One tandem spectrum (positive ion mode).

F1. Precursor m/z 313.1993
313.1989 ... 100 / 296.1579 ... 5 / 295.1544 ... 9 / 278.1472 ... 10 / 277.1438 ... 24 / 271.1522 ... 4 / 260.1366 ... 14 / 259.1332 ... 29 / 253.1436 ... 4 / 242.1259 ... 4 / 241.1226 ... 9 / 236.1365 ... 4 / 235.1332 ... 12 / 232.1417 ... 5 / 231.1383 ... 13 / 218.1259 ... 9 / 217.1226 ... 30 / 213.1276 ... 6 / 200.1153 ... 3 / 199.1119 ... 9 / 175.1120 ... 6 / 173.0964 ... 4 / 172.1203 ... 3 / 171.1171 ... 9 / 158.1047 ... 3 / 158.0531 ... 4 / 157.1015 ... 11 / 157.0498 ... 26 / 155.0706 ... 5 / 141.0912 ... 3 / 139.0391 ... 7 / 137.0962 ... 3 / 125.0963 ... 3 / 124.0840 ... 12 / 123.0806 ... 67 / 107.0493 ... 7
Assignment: Ion formula probably C15H30NaO5+. This ion alone may not settle the call. RT = 4.8 min

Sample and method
Organism or sample type: Streptomyces sp.
Instrument: Q Exactive
Study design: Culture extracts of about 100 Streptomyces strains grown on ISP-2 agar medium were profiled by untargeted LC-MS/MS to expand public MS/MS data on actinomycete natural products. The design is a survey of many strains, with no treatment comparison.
Extract: methanol
Time: 14 days
Material: culture extract
Method: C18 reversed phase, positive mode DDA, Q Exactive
Medium: ISP-2 agar
Study: 100 actinobacteria strains in ISP-2 media
